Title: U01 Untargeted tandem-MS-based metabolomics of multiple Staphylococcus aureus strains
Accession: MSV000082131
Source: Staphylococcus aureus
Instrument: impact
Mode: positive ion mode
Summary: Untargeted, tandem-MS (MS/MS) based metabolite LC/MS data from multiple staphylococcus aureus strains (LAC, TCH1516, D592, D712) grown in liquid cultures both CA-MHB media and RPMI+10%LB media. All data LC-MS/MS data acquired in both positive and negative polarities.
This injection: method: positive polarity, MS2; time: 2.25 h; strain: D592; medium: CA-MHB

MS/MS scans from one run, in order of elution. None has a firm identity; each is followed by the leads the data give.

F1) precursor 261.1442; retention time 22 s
84.0421   14, 86.0944   100, 102.0533   15 C4H8NO2+ loss of C7H13NO3, 130.0485   30 C5H8NO3+ loss of C6H13NO2, 130.0847   12 C6H12NO2+ loss of C5H9NO3, 132.1002   60 C6H14NO2+ loss of C5H7NO3, 147.1117   18 C6H15N2O2+ loss of C5H6O3, 148.0589   26 C5H10NO4+ loss of C6H11NO, 157.1320   12 C8H17N2O+ loss of C3H4O4, 244.1648   47
Annotation: The ion is C11H21N2O5+. Class: Carboxylic acids and derivatives.

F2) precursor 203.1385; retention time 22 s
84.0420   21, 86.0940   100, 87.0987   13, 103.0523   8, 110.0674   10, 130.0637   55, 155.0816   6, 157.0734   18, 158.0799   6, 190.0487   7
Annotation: The ion is C9H19N2O3+. This scan alone may not settle the call. Much of the strong signal is not assigned to this ion.

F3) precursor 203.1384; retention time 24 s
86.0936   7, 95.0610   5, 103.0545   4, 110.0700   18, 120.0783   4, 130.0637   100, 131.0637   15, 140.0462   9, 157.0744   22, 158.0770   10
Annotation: Best ion formula, uncertain: C9H19N2O3+. This scan alone may not settle the call.

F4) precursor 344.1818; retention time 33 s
84.0429   8 C4H6NO+, 102.0532   25 C4H8NO2+, 116.0690   100 C5H10NO2+, 181.0961   13 C9H13N2O2+ loss of C6H13NO4, 201.1225   69 C9H17N2O3+ loss of C6H9NO3, 202.1256   8, 209.0913   7 C10H13N2O3+ loss of C5H13NO3, 227.1023   68 C10H15N2O4+ loss of C5H11NO2, 228.1058   8, 229.1173   12 C10H17N2O4+ loss of C5H9NO2
Annotation: [M+H]+ of C15H25N3O6; a weak lead is Glu-Val-Pro, CC(C)C(NC(=O)C(N)CCC(=O)O)C(=O)N1CCCC1C(=O)O or something close to it. Class: Carboxylic acids and derivatives.
Structure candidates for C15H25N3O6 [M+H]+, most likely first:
Glu-Val-Pro, CC(C)C(NC(=O)C(N)CCC(=O)O)C(=O)N1CCCC1C(=O)O: 0.56
not listed: 0.44

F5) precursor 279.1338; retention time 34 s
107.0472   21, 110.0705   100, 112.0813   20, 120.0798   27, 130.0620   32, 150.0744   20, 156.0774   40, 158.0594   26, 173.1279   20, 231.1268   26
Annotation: No confident match or formula.

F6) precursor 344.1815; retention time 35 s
84.0420   11, 102.0531   44 C4H8NO2+, 116.0685   100, 129.1003   9 C6H13N2O+, 181.0966   17 C9H13N2O2+ loss of C6H13NO4, 201.1226   73 C9H17N2O3+ loss of C6H9NO3, 202.1255   11, 209.0900   13 C10H13N2O3+ loss of C5H13NO3, 227.1024   65 C10H15N2O4+ loss of C5H11NO2, 229.1158   13 C10H17N2O4+ loss of C5H9NO2
Annotation: The ion is C15H26N3O6+. Class: Carboxylic acids and derivatives.

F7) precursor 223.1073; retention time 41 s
84.0806   12 C5H10N+ loss of C6H5NO3, 103.0529   28 C8H7+ loss of C3H8N2O3, 120.0788   100 C8H10N+ loss of C3H5NO3, 121.0833   11, 130.0647   32 C9H8N+ loss of C2H7NO3, 132.0374   19, 158.0592   22 C10H8NO+ loss of CH7NO2, 159.0730   13, 167.1186   11, 181.0965   22 C9H13N2O2+ loss of C2H2O
Annotation: Ion C11H15N2O3+, likely [M+H]+ of C11H14N2O3; structure open. Class: Carboxylic acids and derivatives.

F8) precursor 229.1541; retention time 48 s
85.0381   6 C3H5N2O+ loss of C8H16O2, 85.0858   4, 86.0581   6, 86.0946   100 C5H12N+ loss of C6H9NO3, 113.1057   15 C6H13N2+ loss of C5H8O3, 116.0679   43, 132.1022   9 C6H14NO2+ loss of C5H7NO, 141.0987   9, 195.0753   4, 211.0986   6
Annotation: Ion C11H21N2O3+, likely [M+H]+ of C11H20N2O3; structure open. Class: Carboxylic acids and derivatives.
Structure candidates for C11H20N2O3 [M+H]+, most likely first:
H-Ile-Pro-OH, CCC(C)C(N)C(=O)N1CCCC1C(=O)O: 0.14
Leucylproline, CC(C)CC(N)C(=O)N1CCCC1C(=O)O: 0.13
not listed: 0.73

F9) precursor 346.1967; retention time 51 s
84.0422   22, 102.0531   36 C4H8NO2+, 118.0852   9 C5H12NO2+, 138.0898   32 C8H12NO+, 155.1177   7 C8H15N2O+ loss of C7H13NO5, 156.1009   38 C8H14NO2+ loss of C7H14N2O4, 183.1118   100 C9H15N2O2+ loss of C6H13NO4, 184.1138   9, 201.1227   86 C9H17N2O3+ loss of C6H11NO3, 202.1256   9
Annotation: Ion C15H28N3O6+, likely [M+H]+ of C15H27N3O6; structure open.
Structure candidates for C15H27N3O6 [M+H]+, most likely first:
Glu-Val-Val, CC(C)C(NC(=O)C(NC(=O)C(N)CCC(=O)O)C(C)C)C(=O)O: 0.47
not listed: 0.53

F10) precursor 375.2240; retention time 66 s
86.0947   24 C5H12N+, 102.0551   23 C4H8NO2+, 129.1009   100 C6H13N2O+, 143.1178   26 C7H15N2O+, 155.0777   11, 157.0958   33 C7H13N2O2+, 171.1124   59 C8H15N2O2+, 205.1166   22 C8H17N2O4+ loss of C8H14N2O2, 217.0838   27 C13H13O3+ loss of C3H18N4O3, 244.1290   13 C10H18N3O4+ loss of C6H13NO2
Annotation: Ion C16H31N4O6+, likely [M+H]+ of C16H30N4O6; structure open.

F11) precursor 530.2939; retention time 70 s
147.0752   44 C5H11N2O3+, 171.1119   47 C8H15N2O2+, 185.0557   23, 202.0811   33, 226.0818   25, 227.0652   40, 244.0921   88, 261.1198   100, 270.1807   20 C13H24N3O3+, 384.2270   23
Annotation: [M+H]+ of C22H39N7O8; a weak lead is CCC(C)C(N)C(=O)NCC(=O)NC(C(=O)NC(CC(N)=O)C(=O)NC(CCC(N)=O)C(=O)O)C(C)C or something close to it. Class: Polypeptides.
Structure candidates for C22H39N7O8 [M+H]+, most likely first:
CCC(C)C(N)C(=O)NCC(=O)NC(C(=O)NC(CC(N)=O)C(=O)NC(CCC(N)=O)C(=O)O)C(C)C: 0.14
CC(C)CC(N)C(=O)NCC(=O)NC(C(=O)NC(CC(N)=O)C(=O)NC(CCC(N)=O)C(=O)O)C(C)C (in silico): 0.03
not listed: 0.83

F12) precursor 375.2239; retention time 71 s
84.0428   74, 86.0939   44, 102.0536   87 C4H8NO2+, 129.1001   34, 130.0506   30 C5H8NO3+, 132.0994   41, 154.0461   23, 182.0423   40, 197.1321   30, 217.0840   100 C13H13O3+ loss of C3H18N4O3
Annotation: Ion C16H31N4O6+, likely [M+H]+ of C16H30N4O6; structure open.

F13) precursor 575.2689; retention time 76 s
133.0584   38, 197.1274   16 C10H17N2O2+, 215.1404   18, 216.0984   24, 217.1364   25, 244.0931   100, 245.1249   17, 331.1601   28, 373.1356   52 C14H21N4O8+, 428.2136   32
Annotation: Best ion formula, uncertain: C23H39N6O11+.

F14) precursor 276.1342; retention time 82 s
84.0416   3, 103.0525   7 C8H7+ loss of C6H11N3O3, 120.0793   100 C8H10N+ loss of C6H8N2O3, 121.0829   9, 186.0906   15 C12H12NO+ loss of C2H6N2O2, 203.1167   3, 231.1131   18 C13H15N2O2+ loss of CH3NO, 259.1068   4
Annotation: [M+H]+ of C14H17N3O3; a weak lead is Cyclo(S-Phe-S-Gln), NC(=O)CCC1NC(=O)C(Cc2ccccc2)NC1=O or something close to it. Class: Carboxylic acids and derivatives.
Structure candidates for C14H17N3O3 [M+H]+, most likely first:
Cyclo(S-Phe-S-Gln), NC(=O)CCC1NC(=O)C(Cc2ccccc2)NC1=O: 0.66
not listed: 0.34

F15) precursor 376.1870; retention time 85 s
116.0687   38 C5H10NO2+, 136.0743   84 C8H10NO+, 137.0777   11, 233.1285   100 C13H17N2O2+ loss of C6H9NO3, 234.1319   15, 261.1239   6 C14H17N2O3+ loss of C5H9NO2, 279.1344   18 C14H19N2O4+ loss of C5H7NO
Annotation: [M+H]+ of C19H25N3O5; a weak lead is Pro-Tyr-Pro, O=C(NC(Cc1ccc(O)cc1)C(=O)N1CCCC1C(=O)O)C1CCCN1 or something close to it. Class: Polypeptides.
Structure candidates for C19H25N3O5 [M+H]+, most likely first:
Pro-Tyr-Pro, O=C(NC(Cc1ccc(O)cc1)C(=O)N1CCCC1C(=O)O)C1CCCN1: 0.64
Tyr-Pro-Pro, NC(Cc1ccc(O)cc1)C(=O)N1CCCC1C(=O)N1CCCC1C(=O)O: 0.08
not listed: 0.28

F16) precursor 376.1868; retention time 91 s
102.0506   15, 116.0696   44 C5H10NO2+, 136.0741   93 C8H10NO+, 137.0776   12, 199.1786   26, 233.1289   100 C13H17N2O2+ loss of C6H9NO3, 234.1317   17, 261.1190   13, 279.1340   25 C14H19N2O4+ loss of C5H7NO, 360.1760   23
Annotation: [M+H]+ of C19H25N3O5; a weak lead is Pro-Tyr-Pro, O=C(NC(Cc1ccc(O)cc1)C(=O)N1CCCC1C(=O)O)C1CCCN1 or something close to it. This scan alone may not settle the call.
Structure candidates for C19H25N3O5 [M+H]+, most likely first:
Pro-Tyr-Pro, O=C(NC(Cc1ccc(O)cc1)C(=O)N1CCCC1C(=O)O)C1CCCN1: 0.69
not listed: 0.31

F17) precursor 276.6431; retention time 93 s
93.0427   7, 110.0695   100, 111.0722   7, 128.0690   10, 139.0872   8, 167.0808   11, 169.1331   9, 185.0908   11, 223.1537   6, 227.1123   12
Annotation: Not annotated.

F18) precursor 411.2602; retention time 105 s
116.0687   13, 171.1478   8 C9H19N2O+, 213.1226   100 C10H17N2O3+ loss of C10H18N2O2, 214.1265   10
Annotation: Likely CC(C)C(N)C(=O)NC(C(=O)N1CCCC1C(=O)N1CCCC1C(=O)O)C(C)C or a close isomer (C20H34N4O5, [M+H]+). Class: Polypeptides.
Structure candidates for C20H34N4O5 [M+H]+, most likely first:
CC(C)C(N)C(=O)NC(C(=O)N1CCCC1C(=O)N1CCCC1C(=O)O)C(C)C: 0.78
not listed: 0.22

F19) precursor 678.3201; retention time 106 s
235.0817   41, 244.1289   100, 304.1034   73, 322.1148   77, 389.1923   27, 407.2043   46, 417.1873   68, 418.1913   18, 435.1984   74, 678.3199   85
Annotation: Best ion formula, uncertain: C29H44N9O10+.

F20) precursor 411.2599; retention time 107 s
116.0686   30, 171.1484   10 C9H19N2O+, 213.1226   100 C10H17N2O3+ loss of C10H18N2O2, 214.1260   11
Annotation: Likely CC(C)C(N)C(=O)NC(C(=O)N1CCCC1C(=O)N1CCCC1C(=O)O)C(C)C or a close isomer (C20H34N4O5, [M+H]+). Class: Polypeptides.
Structure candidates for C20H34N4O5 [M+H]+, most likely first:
CC(C)C(N)C(=O)NC(C(=O)N1CCCC1C(=O)N1CCCC1C(=O)O)C(C)C: 0.78
not listed: 0.22

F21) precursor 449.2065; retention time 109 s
104.0509   37 C4H10NS+, 116.0688   49, 130.0849   37 C6H12NO2+, 141.0642   20 C6H9N2O2+, 157.0952   25 C7H13N2O2+, 175.1074   50 C7H15N2O3+, 185.0916   100 C8H13N2O3+, 203.1019   51 C8H15N2O4+, 247.1102   29 C10H19N2O3S+, 316.1332   12
Annotation: [M+H]+ of C18H32N4O7S; a weak lead is CSCCC(NC(=O)C(NC(=O)C(N)C(C)O)C(C)O)C(=O)N1CCCC1C(=O)O or something close to it. Class: Carboxylic acids and derivatives.
Structure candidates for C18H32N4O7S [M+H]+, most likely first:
CSCCC(NC(=O)C(NC(=O)C(N)C(C)O)C(C)O)C(=O)N1CCCC1C(=O)O: 0.60
not listed: 0.40

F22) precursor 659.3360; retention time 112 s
171.1121   25 C8H15N2O2+, 243.1082   62, 258.1081   30, 259.0939   27, 276.1189   28, 355.1245   29, 373.1359   39 C14H21N4O8+, 384.2259   31 C22H30N3O3+, 390.1621   41, 659.3368   100 C27H47N8O11+ (precursor)
Annotation: Ion C27H47N8O11+, likely [M+H]+ of C27H46N8O11; structure open.
Structure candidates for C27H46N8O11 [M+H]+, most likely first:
CCC(C)C(N)C(=O)NCC(=O)NC(C(=O)NC(CC(N)=O)C(=O)NC(CCC(N)=O)C(=O)NC(CCC(=O)O)C(=O)O)C(C)C (in silico): 0.16
not listed: 0.84

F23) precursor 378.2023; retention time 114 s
116.0694   18 C5H10NO2+, 136.0742   100 C8H10NO+, 137.0776   8, 190.1218   4, 235.1438   22 C13H19N2O2+ loss of C6H9NO3, 236.1476   4
Annotation: Likely Tyr-Val-Pro, CC(C)C(NC(=O)C(N)Cc1ccc(O)cc1)C(=O)N1CCCC1C(=O)O or a close isomer (C19H27N3O5, [M+H]+). Class: Carboxylic acids and derivatives.
Structure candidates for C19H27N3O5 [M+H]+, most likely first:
Tyr-Val-Pro, CC(C)C(NC(=O)C(N)Cc1ccc(O)cc1)C(=O)N1CCCC1C(=O)O: 0.79
not listed: 0.21

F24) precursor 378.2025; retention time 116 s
116.0684   18, 119.0470   4, 136.0744   100 C8H10NO+, 137.0782   7, 235.1440   19 C13H19N2O2+ loss of C6H9NO3, 236.1472   3
Annotation: Likely Tyr-Val-Pro, CC(C)C(NC(=O)C(N)Cc1ccc(O)cc1)C(=O)N1CCCC1C(=O)O or a close isomer (C19H27N3O5, [M+H]+). Class: Carboxylic acids and derivatives.
Structure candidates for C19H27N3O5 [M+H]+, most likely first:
Tyr-Val-Pro, CC(C)C(NC(=O)C(N)Cc1ccc(O)cc1)C(=O)N1CCCC1C(=O)O: 0.79
not listed: 0.21

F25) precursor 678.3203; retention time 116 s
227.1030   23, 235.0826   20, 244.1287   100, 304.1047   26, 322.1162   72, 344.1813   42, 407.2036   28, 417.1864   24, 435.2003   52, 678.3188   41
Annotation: Best ion formula, uncertain: C29H44N9O10+. This scan alone may not settle the call.

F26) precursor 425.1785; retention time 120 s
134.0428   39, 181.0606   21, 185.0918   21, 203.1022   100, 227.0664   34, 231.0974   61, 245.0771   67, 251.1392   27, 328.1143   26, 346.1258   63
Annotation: No confident match or formula.

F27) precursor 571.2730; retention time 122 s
185.0548   15, 187.1073   100 C8H15N2O3+, 188.1109   9, 240.0968   13 C10H14N3O4+, 244.1290   9 C10H18N3O4+, 258.1089   14, 268.0930   64, 286.1038   33, 339.1661   9, 367.1608   15
Annotation: Ion C24H39N6O10+, likely [M+H]+ of C24H38N6O10; structure open.

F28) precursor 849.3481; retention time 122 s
229.1543   32 C11H21N2O3+, 231.0986   34, 242.1514   34, 245.0782   62, 262.1039   48, 346.1249   41, 358.1595   42, 475.1688   100, 588.2506   56, 849.3457   89 C33H53N8O18+ (precursor)
Annotation: Best ion formula, uncertain: C33H53N8O18+.

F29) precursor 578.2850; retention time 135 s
185.0913   21 C8H13N2O3+, 203.1028   12 C8H15N2O4+, 229.1543   100 C11H21N2O3+, 259.0742   14, 268.1288   14, 312.1913   23, 332.1277   19 C13H22N3O5S+, 350.1379   17 C13H24N3O6S+, 376.1901   30, 514.2861   18
Annotation: Ion C24H44N5O9S+, likely [M+H]+ of C24H43N5O9S; structure open.

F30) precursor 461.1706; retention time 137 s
84.0435   11 C4H6NO+, 102.0528   17, 130.0482   5 C5H8NO3+, 155.0806   6 C7H11N2O2+, 167.0808   100 C8H11N2O2+, 168.0830   13, 201.0862   43 C8H13N2O4+, 202.0902   9, 215.0835   14, 243.0805   10
Annotation: Best ion formula, uncertain: C18H29N4O8S+.

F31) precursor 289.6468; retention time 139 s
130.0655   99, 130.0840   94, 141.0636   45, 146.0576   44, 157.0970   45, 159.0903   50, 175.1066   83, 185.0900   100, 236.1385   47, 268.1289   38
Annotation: No annotation.

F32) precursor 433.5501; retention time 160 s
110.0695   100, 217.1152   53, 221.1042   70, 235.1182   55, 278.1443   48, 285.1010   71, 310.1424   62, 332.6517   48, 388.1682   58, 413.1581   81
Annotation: No annotation.

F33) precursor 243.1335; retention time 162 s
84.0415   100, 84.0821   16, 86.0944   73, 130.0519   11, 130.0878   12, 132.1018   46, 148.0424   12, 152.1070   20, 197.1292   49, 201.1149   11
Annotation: The ion is C11H19N2O4+. This scan alone may not settle the call.

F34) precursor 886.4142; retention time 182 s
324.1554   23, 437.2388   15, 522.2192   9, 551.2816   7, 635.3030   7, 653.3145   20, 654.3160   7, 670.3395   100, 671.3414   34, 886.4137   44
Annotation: Ion C37H60N9O16+, likely [M+H]+ of C37H59N9O16; structure open.
